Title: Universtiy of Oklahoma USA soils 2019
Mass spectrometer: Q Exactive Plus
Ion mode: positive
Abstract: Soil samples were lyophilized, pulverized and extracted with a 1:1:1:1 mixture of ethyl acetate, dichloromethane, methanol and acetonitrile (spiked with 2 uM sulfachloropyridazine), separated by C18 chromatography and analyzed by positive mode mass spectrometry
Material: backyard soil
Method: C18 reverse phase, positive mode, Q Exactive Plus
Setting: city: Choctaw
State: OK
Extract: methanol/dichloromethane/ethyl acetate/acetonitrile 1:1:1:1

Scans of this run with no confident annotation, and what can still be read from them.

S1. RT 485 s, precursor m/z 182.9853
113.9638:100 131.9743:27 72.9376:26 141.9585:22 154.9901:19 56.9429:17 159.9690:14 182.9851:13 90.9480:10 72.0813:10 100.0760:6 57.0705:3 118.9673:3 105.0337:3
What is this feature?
Likely inorganic or metal-containing ion. Estimated probability 0.80.

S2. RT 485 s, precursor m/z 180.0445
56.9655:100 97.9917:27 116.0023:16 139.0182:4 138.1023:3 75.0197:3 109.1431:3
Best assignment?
Reads as calcium adduct ion (CaC6H10N3O+). Estimated probability 0.90.

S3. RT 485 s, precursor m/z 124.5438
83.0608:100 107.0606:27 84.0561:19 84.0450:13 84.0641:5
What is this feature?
Unassigned.

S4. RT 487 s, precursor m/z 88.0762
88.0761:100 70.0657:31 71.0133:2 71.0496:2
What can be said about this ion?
Ion C4H10NO+, likely [M+H]+ of C4H9NO; structure open. Estimated probability 0.85.
Fragment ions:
88.0761 = C4H10NO+ precursor
71.0496 = C4H7O+ (NH3 lost)
70.0657 = C4H8N+ (H2O lost)
Ranked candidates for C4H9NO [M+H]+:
3-aminobut-3-en-2-ol, C=C(N)C(C)O 29%
2-(1-Aziridinyl)ethanol, OCCN1CC1 10%
2-aminobut-3-en-2-ol, C=CC(C)(N)O 8%
something else 53%

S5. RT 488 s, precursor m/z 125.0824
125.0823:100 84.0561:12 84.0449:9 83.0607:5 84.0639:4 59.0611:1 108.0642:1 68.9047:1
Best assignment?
Low-mass fragments fit 84.0449 C4H6NO+, 83.0607 C4H7N2+, 59.0611 C2H7N2+.

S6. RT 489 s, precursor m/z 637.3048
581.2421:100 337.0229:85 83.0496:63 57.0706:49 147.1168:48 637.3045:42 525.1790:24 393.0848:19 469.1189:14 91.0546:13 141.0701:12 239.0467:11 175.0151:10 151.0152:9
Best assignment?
Tentative composition C33H51O8P2+. Estimated probability 0.66.
Fragment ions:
637.3045 = C33H51O8P2+ precursor
581.2421 = C29H43O8P2+ (C4H8 lost)
525.1790 = C25H35O8P2+
469.1189 = C21H27O8P2+
393.0848 = C15H23O8P2+
175.0151 = C6H8O4P+
151.0152 = C4H8O4P+
147.1168 = C11H15+
141.0701 = C11H9+
91.0546 = C7H7+
83.0496 = C5H7O+
57.0706 = C4H9+
Ranked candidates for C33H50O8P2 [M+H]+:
CC(C)(C)c1ccc(OP2(=O)OCC3(CO2)COP(=O)(Oc2ccc(C(C)(C)C)cc2C(C)(C)C)OC3)c(C(C)(C)C)c1 49%
something else 51%

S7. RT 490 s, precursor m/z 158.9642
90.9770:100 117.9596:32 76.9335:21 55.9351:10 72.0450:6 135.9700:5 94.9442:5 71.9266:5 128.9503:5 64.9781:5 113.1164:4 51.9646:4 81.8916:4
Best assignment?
Likely inorganic or metal-containing ion. Estimated probability 0.80.

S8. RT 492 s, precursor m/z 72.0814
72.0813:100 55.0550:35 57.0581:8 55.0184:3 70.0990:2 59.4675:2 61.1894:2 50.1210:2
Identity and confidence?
Tentative composition C4H10N+. Estimated probability 0.87.
Fragment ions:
72.0813 = C4H10N+ precursor
55.0550 = C4H7+ (NH3 lost)

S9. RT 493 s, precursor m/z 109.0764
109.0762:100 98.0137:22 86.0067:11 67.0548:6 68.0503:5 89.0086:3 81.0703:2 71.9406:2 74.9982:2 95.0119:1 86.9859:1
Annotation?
Ion C6H9N2+, likely [M+H]+ of C6H8N2; structure open.

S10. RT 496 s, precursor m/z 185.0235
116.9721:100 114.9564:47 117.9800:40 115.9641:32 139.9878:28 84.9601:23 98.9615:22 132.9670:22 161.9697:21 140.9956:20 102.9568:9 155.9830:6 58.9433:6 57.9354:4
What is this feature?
Likely inorganic or metal-containing ion. Estimated probability 0.80.

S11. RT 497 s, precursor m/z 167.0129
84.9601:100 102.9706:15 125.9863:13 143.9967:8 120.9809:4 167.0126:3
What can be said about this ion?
Reads as calcium adduct ion (CaC5H7N2O2+). Estimated probability 0.89.

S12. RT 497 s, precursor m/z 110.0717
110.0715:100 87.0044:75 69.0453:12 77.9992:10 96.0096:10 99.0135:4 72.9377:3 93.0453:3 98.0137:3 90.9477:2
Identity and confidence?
Ion C5H8N3+, likely [M+H]+ of C5H7N3; structure open.

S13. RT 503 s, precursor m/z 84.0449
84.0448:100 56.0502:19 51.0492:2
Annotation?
Ion C4H6NO+, likely [M+H]+ of C4H5NO; structure open. Estimated probability 0.84.
Fragment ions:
84.0448 = C4H6NO+ precursor
56.0502 = C3H6N+ (CO lost)

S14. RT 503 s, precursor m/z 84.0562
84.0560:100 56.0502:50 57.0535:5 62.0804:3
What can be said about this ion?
Tentative composition C3H6N3+.

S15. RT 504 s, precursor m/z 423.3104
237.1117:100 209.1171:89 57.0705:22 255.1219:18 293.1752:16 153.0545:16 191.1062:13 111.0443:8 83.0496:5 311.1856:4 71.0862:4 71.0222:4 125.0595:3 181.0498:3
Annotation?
Ion C25H43O5+, likely [M+H]+ of C25H42O5; structure open. Estimated probability 0.86.
Fragment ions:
311.1856 = C17H27O5+
293.1752 = C17H25O4+
255.1219 = C13H19O5+
237.1117 = C13H17O4+
209.1171 = C12H17O3+
191.1062 = C12H15O2+
153.0545 = C8H9O3+
111.0443 = C6H7O2+
83.0496 = C5H7O+
57.0705 = C4H9+
